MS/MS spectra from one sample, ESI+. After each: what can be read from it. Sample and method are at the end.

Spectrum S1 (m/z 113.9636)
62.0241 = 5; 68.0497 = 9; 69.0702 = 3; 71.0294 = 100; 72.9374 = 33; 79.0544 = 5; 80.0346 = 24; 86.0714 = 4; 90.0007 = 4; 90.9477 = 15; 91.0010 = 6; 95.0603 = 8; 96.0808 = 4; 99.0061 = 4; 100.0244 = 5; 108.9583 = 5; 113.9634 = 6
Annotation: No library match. No confident formula. It comes off at 344 s.

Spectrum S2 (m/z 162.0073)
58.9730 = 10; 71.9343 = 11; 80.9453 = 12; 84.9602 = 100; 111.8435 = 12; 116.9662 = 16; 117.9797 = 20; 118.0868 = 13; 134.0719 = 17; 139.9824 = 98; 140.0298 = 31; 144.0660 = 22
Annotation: Reads as inorganic or metal-containing ion. Confidence 0.80. It comes off at 341 s.

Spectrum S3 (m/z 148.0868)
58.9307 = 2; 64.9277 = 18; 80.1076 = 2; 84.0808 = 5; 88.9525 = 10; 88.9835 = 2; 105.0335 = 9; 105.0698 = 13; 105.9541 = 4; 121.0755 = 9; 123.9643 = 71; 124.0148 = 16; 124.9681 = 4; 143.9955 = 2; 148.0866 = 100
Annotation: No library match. No confident formula. It comes off at 340 s.

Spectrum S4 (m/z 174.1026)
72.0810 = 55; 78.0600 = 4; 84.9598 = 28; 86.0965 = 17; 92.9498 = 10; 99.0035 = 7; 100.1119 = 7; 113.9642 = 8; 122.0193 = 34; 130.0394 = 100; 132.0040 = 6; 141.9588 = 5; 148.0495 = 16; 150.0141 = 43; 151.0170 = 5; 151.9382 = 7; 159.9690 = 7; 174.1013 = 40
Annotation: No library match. No confident formula. It comes off at 340 s.

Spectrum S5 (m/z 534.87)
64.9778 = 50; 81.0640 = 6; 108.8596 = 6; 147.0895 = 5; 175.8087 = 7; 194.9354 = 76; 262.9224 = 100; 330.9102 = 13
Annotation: Reads as inorganic or metal-containing ion. Confidence 0.80. It comes off at 343 s.

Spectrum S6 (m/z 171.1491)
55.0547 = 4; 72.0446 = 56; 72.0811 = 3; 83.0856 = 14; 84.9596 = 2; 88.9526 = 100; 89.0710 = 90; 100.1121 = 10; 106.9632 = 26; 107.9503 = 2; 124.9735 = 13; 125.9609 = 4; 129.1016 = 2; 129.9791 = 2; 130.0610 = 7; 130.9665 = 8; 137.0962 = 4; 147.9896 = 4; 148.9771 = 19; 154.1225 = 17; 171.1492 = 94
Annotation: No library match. No confident formula. It comes off at 342 s.

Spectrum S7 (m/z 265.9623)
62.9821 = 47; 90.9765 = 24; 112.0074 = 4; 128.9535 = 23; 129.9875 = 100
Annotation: Reads as inorganic or metal-containing ion. Confidence 0.80. It comes off at 342 s.

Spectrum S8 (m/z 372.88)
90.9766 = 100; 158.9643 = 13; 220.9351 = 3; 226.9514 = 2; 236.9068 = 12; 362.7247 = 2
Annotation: Reads as inorganic or metal-containing ion. Confidence 0.80. It comes off at 343 s.

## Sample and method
Acquired on: Q Exactive
Method: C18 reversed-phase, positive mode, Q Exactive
Run type: blank
Data set: SEED - Hyperbaric
Accession: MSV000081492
